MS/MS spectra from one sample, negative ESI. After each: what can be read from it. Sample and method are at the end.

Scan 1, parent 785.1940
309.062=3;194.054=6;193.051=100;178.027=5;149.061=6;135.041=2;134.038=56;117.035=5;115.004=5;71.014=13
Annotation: Best ion formula, uncertain: C37H37O19-. Energy setting: 27.5.
Fragment ions: 71.014 C3H3O2- | 115.004 C4H3O4- | 117.035 C8H5O- | 134.038 C8H6O2-• | 149.061 C9H9O2- | 193.051 C10H9O4-

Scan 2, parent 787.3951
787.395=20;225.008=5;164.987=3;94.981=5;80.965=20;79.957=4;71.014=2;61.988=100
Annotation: Best ion formula, uncertain: C39H63O14S-. Much of the strong signal is not assigned to this ion. Energy setting: 27.5.

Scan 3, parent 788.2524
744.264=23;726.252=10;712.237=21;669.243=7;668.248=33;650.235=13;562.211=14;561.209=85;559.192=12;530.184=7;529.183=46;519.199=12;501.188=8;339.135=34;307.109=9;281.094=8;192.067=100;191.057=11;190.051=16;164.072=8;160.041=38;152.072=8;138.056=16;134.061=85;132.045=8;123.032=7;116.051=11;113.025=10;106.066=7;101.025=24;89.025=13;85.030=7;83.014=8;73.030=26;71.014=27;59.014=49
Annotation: Mass differences fit CO2 to 744.264. Low-mass fragments fit 152.072 C8H10NO2-, 138.056 C7H8NO2-, 132.045 C8H6NO-, 116.051 C8H6N-, 113.025 C5H5O3-, 106.066 C7H8N-, 101.025 C4H5O3-, 89.025 C3H5O3-, 85.030 C4H5O2-, 83.014 C4H3O2-, 73.030 C3H5O2-, 71.014 C3H3O2-, 59.014 C2H3O2-. No formula scored well. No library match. Energy setting: 27.5.

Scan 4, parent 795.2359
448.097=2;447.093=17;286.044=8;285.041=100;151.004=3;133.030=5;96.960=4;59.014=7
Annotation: C36H43O20-; most likely C36H44O20 as [M-H]-. No structure assigned. Energy setting: 27.5.
Fragment ions: 59.014 C2H3O2- | 133.030 C8H5O2- | 285.041 C15H9O6- | 447.093 C21H19O11-

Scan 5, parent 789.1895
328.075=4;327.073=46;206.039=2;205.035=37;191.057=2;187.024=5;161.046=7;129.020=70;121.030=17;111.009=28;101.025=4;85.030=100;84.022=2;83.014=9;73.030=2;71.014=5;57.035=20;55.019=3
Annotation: Best ion formula, uncertain: C36H37O20-. Energy setting: 27.5.
Fragment ions: 57.035 C3H5O- | 71.014 C3H3O2- | 83.014 C4H3O2- | 85.030 C4H5O2- | 111.009 C5H3O3- | 121.030 C7H5O2- | 129.020 C5H5O4- | 161.046 C6H9O5- | 187.024 C7H7O6- | 205.035 C7H9O7- | 327.073 C14H15O9-

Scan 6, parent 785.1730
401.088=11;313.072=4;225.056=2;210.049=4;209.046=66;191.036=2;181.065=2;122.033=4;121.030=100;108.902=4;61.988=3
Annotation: Tentatively O=C(O)c1ccc(C(=O)OCCOC(=O)c2ccc(C(=O)OCCOC(=O)c3ccc(C(=O)OCCOC(=O)c4ccc(C(=O)OCCO)cc4)cc3)cc2)cc1 (C40H34O17, [M-H]-). Energy setting: 27.5.
Ranked candidates for C40H34O17 [M-H]-: O=C(O)c1ccc(C(=O)OCCOC(=O)c2ccc(C(=O)OCCOC(=O)c3ccc(C(=O)OCCOC(=O)c4ccc(C(=O)OCCO)cc4)cc3)cc2)cc1, p=0.67 | not listed, p=0.33
Fragment ions: 121.030 C7H5O2- | 209.046 C10H9O5- | 313.072 C17H13O6- | 401.088 C20H17O9-

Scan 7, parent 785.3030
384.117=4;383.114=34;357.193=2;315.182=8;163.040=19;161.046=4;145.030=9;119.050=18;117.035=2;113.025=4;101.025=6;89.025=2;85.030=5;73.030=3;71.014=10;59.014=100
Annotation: Low-mass fragments fit 101.025 C4H5O3-, 85.030 C4H5O2-, 71.014 C3H3O2-, 59.014 C2H3O2-. No formula scored well. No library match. Energy setting: 27.5.

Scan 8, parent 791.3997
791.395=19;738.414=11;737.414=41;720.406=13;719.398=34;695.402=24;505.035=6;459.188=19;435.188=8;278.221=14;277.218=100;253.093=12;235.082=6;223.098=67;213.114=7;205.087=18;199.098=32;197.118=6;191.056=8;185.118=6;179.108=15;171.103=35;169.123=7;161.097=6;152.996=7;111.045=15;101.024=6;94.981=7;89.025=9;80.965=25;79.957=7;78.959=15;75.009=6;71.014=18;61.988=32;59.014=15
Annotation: Low-mass fragments fit 169.123 C10H17O2-, 111.045 C6H7O2-, 89.025 C3H5O3-, 75.009 C2H3O3-, 71.014 C3H3O2-, 59.014 C2H3O2-. No formula scored well. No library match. Energy setting: 27.5.

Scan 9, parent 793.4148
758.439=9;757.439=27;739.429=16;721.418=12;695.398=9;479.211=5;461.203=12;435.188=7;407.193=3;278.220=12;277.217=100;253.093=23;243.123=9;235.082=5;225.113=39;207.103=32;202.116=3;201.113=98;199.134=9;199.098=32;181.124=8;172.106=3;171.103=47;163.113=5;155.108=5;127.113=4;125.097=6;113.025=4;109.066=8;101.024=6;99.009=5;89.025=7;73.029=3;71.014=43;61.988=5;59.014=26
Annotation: Mass differences fit HCl to 757.439. Low-mass fragments fit 171.103 C9H15O3-, 163.113 C11H15O-, 125.097 C8H13O-, 109.066 C7H9O-, 101.024 C4H5O3-, 89.025 C3H5O3-, 71.014 C3H3O2-, 59.014 C2H3O2-. No formula scored well. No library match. Energy setting: 27.5.

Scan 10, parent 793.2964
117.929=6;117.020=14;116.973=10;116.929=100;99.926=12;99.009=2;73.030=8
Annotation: Low-mass fragments fit 117.020 C4H5O4-, 73.030 C3H5O2-. No formula scored well. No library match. Energy setting: 27.5.

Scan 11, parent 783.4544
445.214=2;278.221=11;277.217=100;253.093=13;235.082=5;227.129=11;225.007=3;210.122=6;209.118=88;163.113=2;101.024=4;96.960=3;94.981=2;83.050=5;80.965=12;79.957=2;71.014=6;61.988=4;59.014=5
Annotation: Low-mass fragments fit 71.014 C3H3O2-, 59.014 C2H3O2-. No formula scored well. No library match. Energy setting: 27.5.

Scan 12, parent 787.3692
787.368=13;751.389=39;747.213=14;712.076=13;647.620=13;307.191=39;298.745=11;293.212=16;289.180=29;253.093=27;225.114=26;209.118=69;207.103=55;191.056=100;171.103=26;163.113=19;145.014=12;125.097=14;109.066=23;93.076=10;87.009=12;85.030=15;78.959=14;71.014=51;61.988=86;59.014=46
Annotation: Low-mass fragments fit 171.103 C9H15O3-, 145.014 C5H5O5-, 125.097 C8H13O-, 109.066 C7H9O-, 87.009 C3H3O3-, 85.030 C4H5O2-, 71.014 C3H3O2-, 59.014 C2H3O2-. No formula scored well. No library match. Energy setting: 27.5.

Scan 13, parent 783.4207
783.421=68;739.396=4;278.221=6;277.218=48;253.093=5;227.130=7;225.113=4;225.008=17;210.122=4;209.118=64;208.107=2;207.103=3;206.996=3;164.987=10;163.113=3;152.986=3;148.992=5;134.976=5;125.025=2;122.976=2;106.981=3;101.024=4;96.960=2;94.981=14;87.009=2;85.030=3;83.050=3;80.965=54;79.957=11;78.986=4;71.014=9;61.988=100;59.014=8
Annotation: Low-mass fragments fit 71.014 C3H3O2-, 59.014 C2H3O2-. No formula scored well. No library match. Energy setting: 27.5.

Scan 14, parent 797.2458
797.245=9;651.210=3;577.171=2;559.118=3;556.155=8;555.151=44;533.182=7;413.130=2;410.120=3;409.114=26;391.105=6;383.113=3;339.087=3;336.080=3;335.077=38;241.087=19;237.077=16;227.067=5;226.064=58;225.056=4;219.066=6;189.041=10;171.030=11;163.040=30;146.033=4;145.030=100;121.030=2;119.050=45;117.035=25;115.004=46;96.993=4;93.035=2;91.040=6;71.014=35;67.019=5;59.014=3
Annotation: Low-mass fragments fit 171.030 C7H7O5-, 115.004 C4H3O4-, 91.040 C3H7O3-, 71.014 C3H3O2-. No formula scored well. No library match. Energy setting: 27.5.

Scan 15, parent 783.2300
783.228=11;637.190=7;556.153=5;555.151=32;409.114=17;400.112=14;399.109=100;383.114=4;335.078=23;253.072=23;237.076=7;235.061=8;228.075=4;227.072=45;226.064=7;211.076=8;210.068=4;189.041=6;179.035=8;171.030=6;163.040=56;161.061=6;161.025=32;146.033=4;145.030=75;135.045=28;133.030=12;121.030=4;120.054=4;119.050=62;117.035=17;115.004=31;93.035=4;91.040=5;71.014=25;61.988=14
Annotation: Best ion formula, uncertain: C42H39O15-. Energy setting: 27.5.
Fragment ions: 71.014 C3H3O2- | 91.040 C3H7O3- | 93.035 C6H5O- | 115.004 C4H3O4- | 117.035 C8H5O- | 119.050 C8H7O- | 133.030 C8H5O2- | 135.045 C8H7O2- | 145.030 C9H5O2- | 161.025 C9H5O3- | 161.061 C10H9O2- | 163.040 C9H7O3- | 171.030 C7H7O5- | 179.035 C9H7O4- | 189.041 C7H9O6- | 211.076 C14H11O2- | 227.072 C14H11O3- | 235.061 C12H11O5- | 253.072 C12H13O6- | 335.078 C16H15O8- | 383.114 C21H19O7- | 399.109 C21H19O8- | 409.114 C19H21O10- | 555.151 C28H27O12- | 637.190 C40H29O8- | 783.228 precursor

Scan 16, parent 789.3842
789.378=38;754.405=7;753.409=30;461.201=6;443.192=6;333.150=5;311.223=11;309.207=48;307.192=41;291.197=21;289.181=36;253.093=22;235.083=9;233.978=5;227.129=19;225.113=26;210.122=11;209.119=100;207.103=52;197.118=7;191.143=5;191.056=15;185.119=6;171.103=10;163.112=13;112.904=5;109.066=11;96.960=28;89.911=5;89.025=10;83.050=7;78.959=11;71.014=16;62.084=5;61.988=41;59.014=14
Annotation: Mass differences fit HCl to 753.409. Low-mass fragments fit 171.103 C9H15O3-, 109.066 C7H9O-, 89.025 C3H5O3-, 83.050 C5H7O-, 71.014 C3H3O2-, 59.014 C2H3O2-. No formula scored well. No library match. Energy setting: 27.5.

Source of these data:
Organism listed for the study: Juncus setchuensis
Mass spectrometer: Q Exactive
Project: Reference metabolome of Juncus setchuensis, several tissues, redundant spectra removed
